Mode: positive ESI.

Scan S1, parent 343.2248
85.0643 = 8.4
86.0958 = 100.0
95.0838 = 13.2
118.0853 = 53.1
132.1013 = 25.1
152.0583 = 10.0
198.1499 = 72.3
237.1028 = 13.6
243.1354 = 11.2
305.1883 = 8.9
Best ion formula, uncertain: C17H31N2O5+. A better scan would help confirm this. Confidence 0.84. It comes off at 3.6 min.

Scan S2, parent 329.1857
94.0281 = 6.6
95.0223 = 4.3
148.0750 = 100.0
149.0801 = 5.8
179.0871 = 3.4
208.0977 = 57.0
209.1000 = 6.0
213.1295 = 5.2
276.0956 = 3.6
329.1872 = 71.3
C19H25N2O3+; most likely C19H24N2O3 as [M+H]+. No structure assigned. A better scan would help confirm this. Confidence 0.78. It comes off at 3.6 min.

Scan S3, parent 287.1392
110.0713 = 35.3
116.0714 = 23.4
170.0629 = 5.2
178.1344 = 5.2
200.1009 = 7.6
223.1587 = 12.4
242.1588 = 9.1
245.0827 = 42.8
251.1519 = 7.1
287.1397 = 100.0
Best ion formula, uncertain: C16H19N2O3+. A better scan would help confirm this. It comes off at 3.7 min.

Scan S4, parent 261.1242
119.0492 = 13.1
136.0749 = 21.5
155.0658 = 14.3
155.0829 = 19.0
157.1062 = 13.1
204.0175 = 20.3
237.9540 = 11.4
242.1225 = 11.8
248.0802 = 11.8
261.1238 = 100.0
[M+H]+ of C14H16N2O3; a weak lead is cyclo(tyrosyl-prolyl), O=C1NC(Cc2ccc(O)cc2)C(=O)N2CCCC12 or something close to it. It comes off at 3.7 min.

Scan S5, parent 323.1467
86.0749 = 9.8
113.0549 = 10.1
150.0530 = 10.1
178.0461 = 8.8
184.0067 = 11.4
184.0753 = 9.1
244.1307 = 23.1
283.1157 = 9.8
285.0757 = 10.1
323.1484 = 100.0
No annotation. It comes off at 3.9 min.

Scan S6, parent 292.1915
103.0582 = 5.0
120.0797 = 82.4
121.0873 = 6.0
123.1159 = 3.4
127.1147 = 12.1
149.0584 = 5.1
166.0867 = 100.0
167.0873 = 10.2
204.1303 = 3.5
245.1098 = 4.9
C17H26NO3+; most likely C17H25NO3 as [M+H]+. No structure assigned. A better scan would help confirm this. Confidence 0.91. It comes off at 3.9 min.
Possible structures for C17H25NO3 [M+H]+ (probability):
  Phe-C8:0, CCCCCCCC(=O)NC(Cc1ccccc1)C(=O)O, p=0.19
  CC(C)CCCCC(=O)NC(Cc1ccccc1)C(=O)O (in silico), p=0.03
  not listed, p=0.78

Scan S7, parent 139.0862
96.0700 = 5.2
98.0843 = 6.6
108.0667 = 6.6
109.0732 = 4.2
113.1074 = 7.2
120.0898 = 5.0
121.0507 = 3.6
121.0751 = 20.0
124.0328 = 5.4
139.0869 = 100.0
Precursor loses H2O to 121.0751. C7H11N2O+; most likely C7H10N2O as [M+H]+. No structure assigned. Confidence 0.84. It comes off at 4.0 min.
Possible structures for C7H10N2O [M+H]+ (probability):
  4-(1H-imidazol-5-yl)but-3-en-1-ol, OCCC=Cc1cnc[nH]1, p=0.20
  4-(1H-imidazol-2-yl)but-3-en-1-ol, OCCC=Cc1ncc[nH]1, p=0.10
  3-(2-methyl-1H-imidazol-5-yl)prop-2-en-1-ol, Cc1ncc(C=CCO)[nH]1, p=0.06
  not listed, p=0.64

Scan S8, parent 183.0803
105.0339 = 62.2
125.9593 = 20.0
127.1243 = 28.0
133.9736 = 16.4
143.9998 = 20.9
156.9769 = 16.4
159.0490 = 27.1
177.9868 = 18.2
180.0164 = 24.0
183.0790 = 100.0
Precursor loses C6H6 to 105.0339. Best ion formula, uncertain: C13H11O+. Much of the strong signal is not assigned to this ion. It comes off at 4.0 min.

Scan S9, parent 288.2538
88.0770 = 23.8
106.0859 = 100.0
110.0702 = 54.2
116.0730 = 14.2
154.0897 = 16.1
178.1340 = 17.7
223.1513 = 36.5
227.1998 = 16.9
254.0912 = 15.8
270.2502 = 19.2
[M+H]+ of C16H33NO3; a weak lead is Lauryl diethanolamide, CCCCCCCCCCCC(=O)N(CCO)CCO or something close to it. Much of the strong signal is not assigned to this ion. It comes off at 4.1 min.

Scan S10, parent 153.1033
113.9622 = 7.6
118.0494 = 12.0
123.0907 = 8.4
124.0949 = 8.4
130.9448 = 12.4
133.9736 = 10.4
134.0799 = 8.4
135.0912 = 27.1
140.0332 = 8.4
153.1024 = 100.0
Precursor loses H2O to 135.0912. Composition C8H13N2O+; not identified further. A better scan would help confirm this. It comes off at 4.1 min.

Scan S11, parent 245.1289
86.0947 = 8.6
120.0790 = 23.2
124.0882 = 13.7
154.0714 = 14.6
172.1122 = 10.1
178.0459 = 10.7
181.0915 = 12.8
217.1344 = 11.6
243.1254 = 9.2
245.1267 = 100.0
Precursor loses CO to 217.1344. Peaks explained: 217.1344 C13H17N2O+, 172.1122 C12H14N+, 120.0790 C8H10N+, 86.0947 C5H12N+. C14H17N2O2+; most likely C14H16N2O2 as [M+H]+. No structure assigned. It comes off at 4.1 min.

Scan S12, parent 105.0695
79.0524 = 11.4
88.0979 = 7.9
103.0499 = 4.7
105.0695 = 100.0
Best ion formula, uncertain: C8H9+. It comes off at 4.3 min.

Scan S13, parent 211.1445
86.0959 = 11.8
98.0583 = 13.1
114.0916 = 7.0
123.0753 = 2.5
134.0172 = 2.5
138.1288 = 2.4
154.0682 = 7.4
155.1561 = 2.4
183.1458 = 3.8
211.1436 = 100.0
[M+H]+ of C11H18N2O2; a weak lead is Cyclo(proline-leucine), CC(C)CC1NC(=O)C2CCCN2C1=O or something close to it. Class: Carboxylic acids and derivatives. Confidence 0.57. It comes off at 4.4 min.
Possible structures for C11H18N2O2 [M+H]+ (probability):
  Cyclo(proline-leucine), CC(C)CC1NC(=O)C2CCCN2C1=O, p=0.57
  CCCCC1NC(=O)C2CCCN2C1=O, p=0.04
  not listed, p=0.39

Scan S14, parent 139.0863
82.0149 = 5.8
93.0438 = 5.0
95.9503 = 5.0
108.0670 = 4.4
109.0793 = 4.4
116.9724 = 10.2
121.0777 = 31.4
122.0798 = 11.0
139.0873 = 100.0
Precursor loses C2H6O to 93.0438. Composition C7H11N2O+; not identified further. A better scan would help confirm this. It comes off at 4.5 min.

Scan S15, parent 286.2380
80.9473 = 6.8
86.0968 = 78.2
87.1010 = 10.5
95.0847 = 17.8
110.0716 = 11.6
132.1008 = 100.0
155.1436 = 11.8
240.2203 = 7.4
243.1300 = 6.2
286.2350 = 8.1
[M+H]+ of C16H31NO3; a weak lead is 2-(decanoylamino)hexanoic acid, CCCCCCCCCC(=O)NC(CCCC)C(=O)O or something close to it. Class: Carboxylic acids and derivatives. Confidence 0.51. It comes off at 4.6 min.
Possible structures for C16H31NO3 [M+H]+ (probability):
  Leu-C10:0, CCCCCCCCCC(=O)NC(CC(C)C)C(=O)O, p=0.30
  2-(decanoylamino)hexanoic acid, CCCCCCCCCC(=O)NC(CCCC)C(=O)O, p=0.04
  2-(decanoylamino)-3-methylpentanoic acid, CCCCCCCCCC(=O)NC(C(=O)O)C(C)CC (in silico), p=0.03
  not listed, p=0.63

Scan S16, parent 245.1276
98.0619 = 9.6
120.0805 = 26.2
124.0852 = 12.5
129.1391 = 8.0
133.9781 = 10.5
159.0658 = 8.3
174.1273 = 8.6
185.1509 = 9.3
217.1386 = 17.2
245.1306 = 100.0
Composition C14H17N2O2+; not identified further. A better scan would help confirm this. It comes off at 4.7 min.

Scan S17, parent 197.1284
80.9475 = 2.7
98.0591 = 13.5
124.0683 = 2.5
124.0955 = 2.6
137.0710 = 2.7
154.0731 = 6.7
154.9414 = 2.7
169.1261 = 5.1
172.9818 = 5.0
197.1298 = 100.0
Best ion formula, uncertain: C10H17N2O2+. It comes off at 4.8 min.

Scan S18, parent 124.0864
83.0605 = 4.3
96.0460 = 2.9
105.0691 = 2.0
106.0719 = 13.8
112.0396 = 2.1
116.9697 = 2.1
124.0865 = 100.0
Best ion formula, uncertain: C6H10N3+. A better scan would help confirm this. It comes off at 4.9 min.

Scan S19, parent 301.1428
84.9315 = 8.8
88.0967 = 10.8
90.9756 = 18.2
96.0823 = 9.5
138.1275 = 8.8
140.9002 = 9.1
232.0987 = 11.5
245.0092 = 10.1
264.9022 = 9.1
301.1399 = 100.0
Best ion formula, uncertain: C16H22NaO4+. A better scan would help confirm this. It comes off at 5.2 min.

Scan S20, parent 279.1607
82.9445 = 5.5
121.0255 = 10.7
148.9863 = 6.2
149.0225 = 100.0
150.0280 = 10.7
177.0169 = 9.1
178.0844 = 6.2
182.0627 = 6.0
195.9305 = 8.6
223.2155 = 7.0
C16H23O4+; most likely C16H22O4 as [M+H]+. No structure assigned. Class: Benzene and substituted derivatives. Confidence 0.87. It comes off at 5.2 min.
Possible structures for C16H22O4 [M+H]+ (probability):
  Dibutyl phthalate, CCCCOC(=O)c1ccccc1C(=O)OCCCC, p=0.34
  Diisobutyl phthalate, CC(C)COC(=O)c1ccccc1C(=O)OCC(C)C, p=0.05
  not listed, p=0.61

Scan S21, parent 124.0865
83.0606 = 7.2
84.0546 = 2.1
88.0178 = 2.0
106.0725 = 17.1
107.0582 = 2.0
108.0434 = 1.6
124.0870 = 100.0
Composition C6H10N3+; not identified further. It comes off at 5.4 min.

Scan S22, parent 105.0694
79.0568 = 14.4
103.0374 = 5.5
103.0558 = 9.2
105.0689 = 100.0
Composition C8H9+; not identified further. A better scan would help confirm this. It comes off at 5.4 min.

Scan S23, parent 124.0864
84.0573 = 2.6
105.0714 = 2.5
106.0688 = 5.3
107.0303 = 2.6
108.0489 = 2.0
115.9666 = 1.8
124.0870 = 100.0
Composition C6H10N3+; not identified further. A better scan would help confirm this. It comes off at 5.9 min.

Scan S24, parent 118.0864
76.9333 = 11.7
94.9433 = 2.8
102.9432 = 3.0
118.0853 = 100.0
Composition C5H12NO2+; not identified further. A better scan would help confirm this. It comes off at 6.1 min.

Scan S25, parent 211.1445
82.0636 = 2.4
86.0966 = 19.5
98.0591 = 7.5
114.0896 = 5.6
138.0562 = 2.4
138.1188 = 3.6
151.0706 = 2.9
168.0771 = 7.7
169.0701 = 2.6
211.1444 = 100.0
C11H19N2O2+; most likely C11H18N2O2 as [M+H]+. No structure assigned. Confidence 0.81. It comes off at 6.1 min.

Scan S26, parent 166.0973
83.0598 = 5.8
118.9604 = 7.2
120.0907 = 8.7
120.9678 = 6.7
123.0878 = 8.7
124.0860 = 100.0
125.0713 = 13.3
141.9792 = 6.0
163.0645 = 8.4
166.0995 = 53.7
Precursor loses C2H2O to 124.0860. Tentative formulas, best first: C8H12N3O+, score 0.51. If right, neutral C8H11N3O, [M+H]+. It comes off at 6.1 min.

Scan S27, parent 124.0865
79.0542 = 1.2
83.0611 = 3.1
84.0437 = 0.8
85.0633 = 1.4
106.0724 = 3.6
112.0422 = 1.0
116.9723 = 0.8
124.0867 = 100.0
Composition C6H10N3+; not identified further. A better scan would help confirm this. It comes off at 6.3 min.

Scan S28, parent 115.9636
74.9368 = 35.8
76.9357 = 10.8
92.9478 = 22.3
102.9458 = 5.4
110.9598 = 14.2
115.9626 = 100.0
Likely inorganic or metal-containing ion. Confidence 0.80. It comes off at 6.6 min.

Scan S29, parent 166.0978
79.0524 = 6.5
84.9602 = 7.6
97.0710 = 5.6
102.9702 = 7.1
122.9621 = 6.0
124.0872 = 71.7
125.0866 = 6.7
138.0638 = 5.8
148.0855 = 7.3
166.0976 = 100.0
Precursor loses C2H2O to 124.0872. Best ion formula, uncertain: C8H12N3O+. Confidence 0.69. It comes off at 6.7 min.

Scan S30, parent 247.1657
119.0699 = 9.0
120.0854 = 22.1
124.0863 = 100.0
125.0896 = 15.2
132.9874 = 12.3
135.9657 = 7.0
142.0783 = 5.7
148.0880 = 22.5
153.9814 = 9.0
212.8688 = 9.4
Best ion formula, uncertain: C12H19N6+. A better scan would help confirm this. Confidence 0.83. It comes off at 7.0 min.

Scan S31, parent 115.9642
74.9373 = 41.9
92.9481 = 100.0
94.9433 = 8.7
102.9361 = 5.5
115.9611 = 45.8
Likely inorganic or metal-containing ion. A better scan would help confirm this. Confidence 0.78. It comes off at 7.1 min.

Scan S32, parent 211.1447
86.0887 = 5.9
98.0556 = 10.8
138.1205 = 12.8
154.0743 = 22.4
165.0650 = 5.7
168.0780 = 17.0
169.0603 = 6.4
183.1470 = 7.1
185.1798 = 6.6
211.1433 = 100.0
Cyclo(proline-leucine), CC(C)CC1NC(=O)C2CCCN2C1=O or a close isomer (C11H18N2O2, [M+H]+). It comes off at 7.2 min.

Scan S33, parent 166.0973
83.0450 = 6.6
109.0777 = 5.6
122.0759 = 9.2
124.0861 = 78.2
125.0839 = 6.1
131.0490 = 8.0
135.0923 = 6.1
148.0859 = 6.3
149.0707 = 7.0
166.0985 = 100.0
Precursor loses C2H2O to 124.0861. C8H12N3O+; most likely C8H11N3O as [M+H]+. No structure assigned. A better scan would help confirm this. Confidence 0.84. It comes off at 7.2 min.
Possible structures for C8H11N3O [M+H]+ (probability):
  N-(2,5-dimethylpyrimidin-4-yl)acetamide, CC(=O)Nc1nc(C)ncc1C (in silico), p=0.08
  CC(=O)Nc1cnc(C)nc1C (in silico), p=0.04
  CC(=O)Nc1nc(C)cnc1C (in silico), p=0.03
  not listed, p=0.85

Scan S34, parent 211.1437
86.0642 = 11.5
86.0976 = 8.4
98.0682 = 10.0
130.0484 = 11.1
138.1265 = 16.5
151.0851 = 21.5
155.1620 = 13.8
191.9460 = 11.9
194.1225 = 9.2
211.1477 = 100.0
Fragments with one fitting formula: 86.0976 C5H12N+. It comes off at 7.7 min.

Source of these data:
Study organism: Escherichia coli
Acquired on: maXis 4G
Preparation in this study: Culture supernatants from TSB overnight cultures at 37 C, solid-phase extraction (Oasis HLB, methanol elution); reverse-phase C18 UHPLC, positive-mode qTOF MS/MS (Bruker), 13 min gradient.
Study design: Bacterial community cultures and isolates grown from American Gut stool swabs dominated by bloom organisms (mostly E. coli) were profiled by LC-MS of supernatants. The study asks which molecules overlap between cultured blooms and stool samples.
Material: culture supernatant
Extract: solid-phase extraction, methanol eluate
Medium: tryptic soy broth
Project: AMG Bloom Attack
Accession: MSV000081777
